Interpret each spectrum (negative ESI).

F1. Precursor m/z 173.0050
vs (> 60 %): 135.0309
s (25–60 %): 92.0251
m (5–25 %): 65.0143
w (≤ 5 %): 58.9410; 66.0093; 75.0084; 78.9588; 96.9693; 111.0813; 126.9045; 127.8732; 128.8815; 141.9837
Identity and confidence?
C5H4ClN4O-; most likely C5H5ClN4O as [M-H]-. No structure assigned. What was isolated is the M+2 isotope of that ion. Retention time: 111 s. CE 35.

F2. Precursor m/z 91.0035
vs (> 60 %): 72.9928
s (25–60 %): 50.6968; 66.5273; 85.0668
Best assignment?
Losses from the precursor: H2O to 72.9928. The ion is C2H3O4-. This scan alone may not settle the call. Retention time: 111 s. CE 35.

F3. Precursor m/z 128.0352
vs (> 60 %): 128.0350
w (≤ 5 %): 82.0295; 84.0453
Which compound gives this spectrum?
Losses from the precursor: CO2 to 84.0453, CH2O2 to 82.0295. Main product ions: 84.0453 C4H6NO-, 82.0295 C4H4NO-. The ion is C5H6NO3-. Class: Carboxylic acids and derivatives. Retention time: 112 s. CE 35.

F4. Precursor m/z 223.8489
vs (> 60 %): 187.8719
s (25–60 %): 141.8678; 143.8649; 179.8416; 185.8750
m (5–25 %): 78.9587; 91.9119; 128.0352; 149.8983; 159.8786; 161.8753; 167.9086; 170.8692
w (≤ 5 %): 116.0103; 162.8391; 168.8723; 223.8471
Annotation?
Likely inorganic or metal-containing ion. Retention time: 112 s. CE 35.

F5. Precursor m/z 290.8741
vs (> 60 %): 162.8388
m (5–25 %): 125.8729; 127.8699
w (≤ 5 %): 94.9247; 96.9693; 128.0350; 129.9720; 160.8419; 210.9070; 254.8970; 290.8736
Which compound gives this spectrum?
Likely inorganic or metal-containing ion. Retention time: 113 s. CE 35.

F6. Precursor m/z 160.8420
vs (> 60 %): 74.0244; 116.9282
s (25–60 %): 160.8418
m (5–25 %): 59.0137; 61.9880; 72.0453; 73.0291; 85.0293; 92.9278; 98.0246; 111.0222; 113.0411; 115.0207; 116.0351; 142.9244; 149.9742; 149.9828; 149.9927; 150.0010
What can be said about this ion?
No formula scored well. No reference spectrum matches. Retention time: 113 s. CE 35.

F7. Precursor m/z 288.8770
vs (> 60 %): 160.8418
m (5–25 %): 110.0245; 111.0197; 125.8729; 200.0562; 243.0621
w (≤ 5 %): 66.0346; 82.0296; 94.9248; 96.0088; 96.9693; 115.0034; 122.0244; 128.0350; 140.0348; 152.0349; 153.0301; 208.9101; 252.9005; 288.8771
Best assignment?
Likely inorganic or metal-containing ion. This scan alone may not settle the call. Retention time: 114 s. CE 35.

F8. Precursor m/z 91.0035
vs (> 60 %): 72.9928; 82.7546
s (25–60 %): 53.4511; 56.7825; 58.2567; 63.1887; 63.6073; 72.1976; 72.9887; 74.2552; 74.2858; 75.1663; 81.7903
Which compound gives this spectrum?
Losses from the precursor: H2O to 72.9928. Ion formula probably C2H3O4-. This scan alone may not settle the call. Much of the strong signal is not assigned to this ion. Retention time: 115 s. CE 35.

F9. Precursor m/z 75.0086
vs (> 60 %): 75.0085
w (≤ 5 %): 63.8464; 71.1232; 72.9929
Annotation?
The ion is C2H3O3-. This scan alone may not settle the call. Retention time: 115 s. CE 35.

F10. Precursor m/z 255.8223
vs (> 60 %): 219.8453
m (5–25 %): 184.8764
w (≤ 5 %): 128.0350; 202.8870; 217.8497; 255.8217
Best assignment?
Likely inorganic or metal-containing ion. Retention time: 115 s. CE 35.

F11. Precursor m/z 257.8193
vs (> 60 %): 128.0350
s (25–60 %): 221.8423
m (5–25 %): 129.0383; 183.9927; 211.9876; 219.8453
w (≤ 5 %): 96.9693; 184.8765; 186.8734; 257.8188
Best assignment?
Likely inorganic or metal-containing ion. This scan alone may not settle the call. Retention time: 115 s. CE 35.

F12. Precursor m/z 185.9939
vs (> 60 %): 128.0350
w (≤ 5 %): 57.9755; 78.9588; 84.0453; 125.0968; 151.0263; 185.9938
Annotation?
C5H6ClNNaO3-; most likely C5H8ClNO3 as [M+Na-2H]-. No structure assigned. Another ion of the same compound would help confirm this. Retention time: 116 s. CE 35.

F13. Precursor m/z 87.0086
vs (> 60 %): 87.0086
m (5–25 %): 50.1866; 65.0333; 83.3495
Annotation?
Ion formula probably C3H3O3-. Another ion of the same compound would help confirm this. Retention time: 116 s. CE 35.

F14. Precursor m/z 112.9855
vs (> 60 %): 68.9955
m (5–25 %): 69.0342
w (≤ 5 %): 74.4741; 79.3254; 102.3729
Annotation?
Losses from the precursor: CO2 to 68.9955. [M-H]- of C2HF3O2, probably Trifluoroacetic acid, O=C(O)C(F)(F)F. This scan alone may not settle the call. Retention time: 116 s. CE 35.
Possible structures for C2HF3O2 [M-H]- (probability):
  Trifluoroacetic acid, O=C(O)C(F)(F)F 0.76
  none of these 0.24

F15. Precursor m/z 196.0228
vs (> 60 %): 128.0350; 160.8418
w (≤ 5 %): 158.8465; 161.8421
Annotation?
The ion is C6H7NNaO5-. Another ion of the same compound would help confirm this. The spectrum may be mixed. Retention time: 116 s. CE 35.

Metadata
Species: Homo sapiens
Instrument: Thermo Fusion Tribrid Orbitrap
Material: colon biopsy
Treatment: before FMT-AID
Clinical group: ulcerative colitis
Run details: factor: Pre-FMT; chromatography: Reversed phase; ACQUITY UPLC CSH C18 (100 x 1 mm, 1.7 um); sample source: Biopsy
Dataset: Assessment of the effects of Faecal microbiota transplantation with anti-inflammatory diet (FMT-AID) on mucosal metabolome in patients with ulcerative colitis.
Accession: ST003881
